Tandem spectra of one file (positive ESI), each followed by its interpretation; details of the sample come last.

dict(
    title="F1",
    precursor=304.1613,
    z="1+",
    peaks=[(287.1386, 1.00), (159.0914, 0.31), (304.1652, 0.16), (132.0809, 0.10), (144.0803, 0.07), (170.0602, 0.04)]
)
Fragments with one fitting formula: 132.0809 C9H10N+. Eluted at 2.6 min.

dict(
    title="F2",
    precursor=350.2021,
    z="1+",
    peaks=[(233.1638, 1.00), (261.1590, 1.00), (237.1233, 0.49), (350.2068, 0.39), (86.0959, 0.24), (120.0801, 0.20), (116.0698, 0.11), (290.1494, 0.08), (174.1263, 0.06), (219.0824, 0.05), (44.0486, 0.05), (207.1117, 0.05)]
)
Likely metal adduct ion. Eluted at 2.6 min.

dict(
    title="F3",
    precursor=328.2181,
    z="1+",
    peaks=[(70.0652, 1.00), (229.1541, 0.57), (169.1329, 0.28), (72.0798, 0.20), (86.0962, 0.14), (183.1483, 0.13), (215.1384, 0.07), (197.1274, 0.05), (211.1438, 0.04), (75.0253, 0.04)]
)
Fragments with one fitting formula: 86.0962 C5H12N+, 72.0798 C4H10N+, 70.0652 C4H8N+. Eluted at 2.5 min.

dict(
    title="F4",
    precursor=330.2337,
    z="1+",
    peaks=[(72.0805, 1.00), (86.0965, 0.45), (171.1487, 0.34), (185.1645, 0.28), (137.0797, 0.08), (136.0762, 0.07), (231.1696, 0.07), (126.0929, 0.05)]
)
Fragments with one fitting formula: 86.0965 C5H12N+, 72.0805 C4H10N+. Eluted at 2.6 min.

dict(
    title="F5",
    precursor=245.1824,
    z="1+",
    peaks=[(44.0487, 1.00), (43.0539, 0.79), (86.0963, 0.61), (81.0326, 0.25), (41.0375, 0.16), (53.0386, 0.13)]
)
Fragments with one fitting formula: 44.0487 C2H6N+, 43.0539 C3H7+, 41.0375 C3H5+. Eluted at 2.5 min.

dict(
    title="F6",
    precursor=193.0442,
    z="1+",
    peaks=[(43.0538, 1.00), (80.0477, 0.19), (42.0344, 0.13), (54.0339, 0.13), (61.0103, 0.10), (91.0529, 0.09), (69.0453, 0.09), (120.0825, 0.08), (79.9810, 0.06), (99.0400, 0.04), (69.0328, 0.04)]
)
Fragments with one fitting formula: 69.0453 C3H5N2+, 54.0339 C3H4N+, 42.0344 C2H4N+. Candidate ion formulas, none certain: C5H9N2O6+ (48% of fragment height). Eluted at 2.5 min.

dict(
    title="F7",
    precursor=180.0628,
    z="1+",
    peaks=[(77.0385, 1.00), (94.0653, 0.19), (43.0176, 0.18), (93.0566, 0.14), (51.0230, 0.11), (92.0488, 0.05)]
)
Best ion formula, uncertain: C7H11NNaO3+. Another ion of the same compound would help confirm this. Eluted at 2.5 min.
Fragment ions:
43.0176 = C2H3O+
51.0230 = C4H3+
77.0385 = C6H5+
92.0488 = C6H6N+ (CH5NaO3 lost)
93.0566 = C6H7N+•
94.0653 = C6H8N+ (CH3NaO3 lost)

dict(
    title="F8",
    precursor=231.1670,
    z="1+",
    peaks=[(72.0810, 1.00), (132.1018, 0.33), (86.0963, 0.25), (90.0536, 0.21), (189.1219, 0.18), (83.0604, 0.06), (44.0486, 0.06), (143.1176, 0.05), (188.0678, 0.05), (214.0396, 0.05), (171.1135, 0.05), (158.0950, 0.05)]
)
Likely formula C11H22N2O3 ([M+H]+, ion C11H23N2O3+). Eluted at 2.5 min.
Fragment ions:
44.0486 = C2H6N+
72.0810 = C4H10N+
83.0604 = C4H7N2+
86.0963 = C5H12N+
132.1018 = C6H14NO2+ (C5H9NO lost)
143.1176 = C7H15N2O+ (C4H8O2 lost)
171.1135 = C8H15N2O2+ (C3H8O lost)
189.1219 = C8H17N2O3+ (C3H6 lost)

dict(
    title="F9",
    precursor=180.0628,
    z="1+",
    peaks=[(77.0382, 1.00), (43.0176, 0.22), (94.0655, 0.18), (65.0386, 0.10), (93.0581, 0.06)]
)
Best ion formula, uncertain: C7H11NNaO3+. Another ion of the same compound would help confirm this. Eluted at 2.5 min.
Fragment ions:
43.0176 = C2H3O+
65.0386 = C5H5+
77.0382 = C6H5+
94.0655 = C6H8N+ (CH3NaO3 lost)

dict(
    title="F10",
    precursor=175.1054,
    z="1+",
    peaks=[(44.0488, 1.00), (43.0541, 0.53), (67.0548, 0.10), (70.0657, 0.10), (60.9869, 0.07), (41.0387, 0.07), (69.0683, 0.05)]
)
Fragments with one fitting formula: 44.0488 C2H6N+. Eluted at 2.5 min.

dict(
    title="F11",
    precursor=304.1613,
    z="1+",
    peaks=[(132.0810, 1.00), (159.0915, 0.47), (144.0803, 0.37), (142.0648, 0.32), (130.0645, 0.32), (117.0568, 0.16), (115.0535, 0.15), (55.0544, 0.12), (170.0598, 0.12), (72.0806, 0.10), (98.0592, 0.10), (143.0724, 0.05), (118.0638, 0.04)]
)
Fragments with one fitting formula: 132.0810 C9H10N+, 72.0806 C4H10N+, 55.0544 C4H7+. Eluted at 2.6 min.

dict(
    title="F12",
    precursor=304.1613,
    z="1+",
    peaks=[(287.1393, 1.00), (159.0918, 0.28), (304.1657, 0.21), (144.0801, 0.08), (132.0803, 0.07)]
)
Fragments with one fitting formula: 132.0803 C9H10N+. Eluted at 2.6 min.

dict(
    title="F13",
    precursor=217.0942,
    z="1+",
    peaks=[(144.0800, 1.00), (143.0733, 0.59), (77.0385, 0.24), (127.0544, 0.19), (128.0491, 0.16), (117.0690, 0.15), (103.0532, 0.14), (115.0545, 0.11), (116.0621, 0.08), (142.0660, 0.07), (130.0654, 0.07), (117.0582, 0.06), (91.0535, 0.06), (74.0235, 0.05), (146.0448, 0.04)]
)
Fragments with one fitting formula: 142.0660 C10H8N+, 117.0690 C9H9+, 91.0535 C7H7+, 77.0385 C6H5+. Eluted at 2.5 min.

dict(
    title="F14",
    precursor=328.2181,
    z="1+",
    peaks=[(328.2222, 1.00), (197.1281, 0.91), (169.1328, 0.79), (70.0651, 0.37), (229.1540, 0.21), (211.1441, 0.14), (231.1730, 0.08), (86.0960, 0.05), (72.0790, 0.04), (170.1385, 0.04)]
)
Fragments with one fitting formula: 86.0960 C5H12N+, 70.0651 C4H8N+. Eluted at 2.5 min.

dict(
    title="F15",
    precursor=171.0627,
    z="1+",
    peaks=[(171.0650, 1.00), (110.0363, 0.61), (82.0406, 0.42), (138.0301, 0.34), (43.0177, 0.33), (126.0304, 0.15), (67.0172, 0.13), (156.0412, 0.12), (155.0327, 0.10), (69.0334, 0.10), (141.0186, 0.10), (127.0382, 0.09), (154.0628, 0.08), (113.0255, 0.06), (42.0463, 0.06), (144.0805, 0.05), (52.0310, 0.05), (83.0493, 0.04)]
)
Likely formula C8H10O4 ([M+H]+, ion C8H11O4+). Eluted at 2.5 min.
Fragment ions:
43.0177 = C2H3O+
67.0172 = C4H3O+
69.0334 = C4H5O+
83.0493 = C5H7O+ (C3H4O3 lost)
110.0363 = C6H6O2+•
126.0304 = C6H6O3+•
127.0382 = C6H7O3+ (C2H4O lost)
138.0301 = C7H6O3+•
141.0186 = C6H5O4+ (C2H6 lost)
154.0628 = C8H10O3+•
155.0327 = C7H7O4+ (CH4 lost)
156.0412 = C7H8O4+•
171.0650 = precursor

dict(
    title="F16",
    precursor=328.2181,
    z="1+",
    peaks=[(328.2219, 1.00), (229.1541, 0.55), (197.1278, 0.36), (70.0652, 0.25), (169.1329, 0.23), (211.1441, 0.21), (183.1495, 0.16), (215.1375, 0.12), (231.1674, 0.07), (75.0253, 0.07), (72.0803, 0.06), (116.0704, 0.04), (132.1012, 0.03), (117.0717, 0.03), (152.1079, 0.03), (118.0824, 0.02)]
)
Fragments with one fitting formula: 116.0704 C5H10NO2+, 72.0803 C4H10N+, 70.0652 C4H8N+. Eluted at 2.5 min.

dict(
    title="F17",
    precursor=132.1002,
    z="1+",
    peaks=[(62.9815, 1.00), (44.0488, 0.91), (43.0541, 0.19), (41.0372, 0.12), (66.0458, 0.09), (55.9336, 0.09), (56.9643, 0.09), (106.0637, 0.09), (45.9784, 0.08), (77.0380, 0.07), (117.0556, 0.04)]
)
Neutral losses: C3H9NO2 to 41.0372. Fragments with one fitting formula: 44.0488 C2H6N+, 43.0541 C3H7+. Eluted at 2.5 min.

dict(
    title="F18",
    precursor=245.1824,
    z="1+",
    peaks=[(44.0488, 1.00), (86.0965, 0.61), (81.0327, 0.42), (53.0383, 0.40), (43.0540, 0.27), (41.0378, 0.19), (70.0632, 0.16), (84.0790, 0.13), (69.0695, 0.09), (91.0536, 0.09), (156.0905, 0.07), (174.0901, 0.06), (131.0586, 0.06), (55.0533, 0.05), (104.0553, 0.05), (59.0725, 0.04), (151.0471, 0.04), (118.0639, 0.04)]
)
Fragments with one fitting formula: 44.0488 C2H6N+, 43.0540 C3H7+, 41.0378 C3H5+. Eluted at 2.5 min.

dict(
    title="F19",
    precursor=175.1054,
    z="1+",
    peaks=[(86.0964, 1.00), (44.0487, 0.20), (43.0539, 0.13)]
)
Fragments with one fitting formula: 44.0487 C2H6N+. Eluted at 2.5 min.

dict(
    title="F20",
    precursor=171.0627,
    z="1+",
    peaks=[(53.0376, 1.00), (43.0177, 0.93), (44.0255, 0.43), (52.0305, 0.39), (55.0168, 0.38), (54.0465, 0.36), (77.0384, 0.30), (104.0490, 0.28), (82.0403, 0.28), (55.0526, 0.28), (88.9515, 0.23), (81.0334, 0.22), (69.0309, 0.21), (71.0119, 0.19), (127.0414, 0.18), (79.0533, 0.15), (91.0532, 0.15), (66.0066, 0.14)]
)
Fragments with one fitting formula: 104.0490 C7H6N+, 71.0119 C3H3O2+, 55.0168 C3H3O+, 43.0177 C2H3O+. Eluted at 2.6 min.

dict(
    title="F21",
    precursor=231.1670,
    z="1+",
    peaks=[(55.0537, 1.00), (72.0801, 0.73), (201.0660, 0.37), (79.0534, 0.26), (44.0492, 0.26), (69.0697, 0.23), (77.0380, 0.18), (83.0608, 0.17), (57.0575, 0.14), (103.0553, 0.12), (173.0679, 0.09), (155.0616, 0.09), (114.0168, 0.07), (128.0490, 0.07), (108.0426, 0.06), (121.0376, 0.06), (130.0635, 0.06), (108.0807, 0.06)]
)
Not annotated. Eluted at 2.6 min.

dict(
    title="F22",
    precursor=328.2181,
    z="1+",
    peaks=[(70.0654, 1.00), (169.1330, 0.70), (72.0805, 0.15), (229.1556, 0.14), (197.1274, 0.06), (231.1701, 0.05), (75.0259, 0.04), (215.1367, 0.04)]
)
Fragments with one fitting formula: 72.0805 C4H10N+, 70.0654 C4H8N+. Eluted at 2.5 min.

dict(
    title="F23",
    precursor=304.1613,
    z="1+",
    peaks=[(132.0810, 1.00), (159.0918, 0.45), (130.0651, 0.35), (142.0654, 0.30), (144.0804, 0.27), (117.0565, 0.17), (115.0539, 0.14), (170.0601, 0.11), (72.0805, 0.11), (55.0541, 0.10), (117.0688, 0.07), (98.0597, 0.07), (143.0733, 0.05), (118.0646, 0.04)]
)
Fragments with one fitting formula: 132.0810 C9H10N+, 72.0805 C4H10N+, 55.0541 C4H7+. Eluted at 2.6 min.

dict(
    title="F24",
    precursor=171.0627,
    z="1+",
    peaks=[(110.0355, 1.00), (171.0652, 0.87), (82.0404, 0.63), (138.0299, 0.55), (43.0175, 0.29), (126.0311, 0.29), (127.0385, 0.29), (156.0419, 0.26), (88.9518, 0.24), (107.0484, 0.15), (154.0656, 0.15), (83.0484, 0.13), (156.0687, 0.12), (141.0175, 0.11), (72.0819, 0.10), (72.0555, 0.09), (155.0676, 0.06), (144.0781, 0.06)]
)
Likely formula C8H10O4 ([M+H]+, ion C8H11O4+). Eluted at 2.6 min.
Fragment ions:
43.0175 = C2H3O+
83.0484 = C5H7O+ (C3H4O3 lost)
107.0484 = C7H7O+ (CH2O2 + H2O lost)
110.0355 = C6H6O2+•
126.0311 = C6H6O3+•
127.0385 = C6H7O3+ (C2H4O lost)
138.0299 = C7H6O3+•
141.0175 = C6H5O4+ (C2H6 lost)
156.0419 = C7H8O4+•
171.0652 = precursor

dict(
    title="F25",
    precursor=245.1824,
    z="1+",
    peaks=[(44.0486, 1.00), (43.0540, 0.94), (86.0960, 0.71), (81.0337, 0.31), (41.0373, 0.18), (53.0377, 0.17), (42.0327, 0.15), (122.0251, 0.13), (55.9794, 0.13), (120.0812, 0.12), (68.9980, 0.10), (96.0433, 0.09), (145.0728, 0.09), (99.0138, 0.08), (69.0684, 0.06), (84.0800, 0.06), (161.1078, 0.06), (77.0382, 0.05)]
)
Fragments with one fitting formula: 44.0486 C2H6N+, 43.0540 C3H7+, 42.0327 C2H4N+. Eluted at 2.5 min.

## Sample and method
Source: Penicillium atrosanguineum
Acquired on: 6545 Q-TOF LC/MS
Preparation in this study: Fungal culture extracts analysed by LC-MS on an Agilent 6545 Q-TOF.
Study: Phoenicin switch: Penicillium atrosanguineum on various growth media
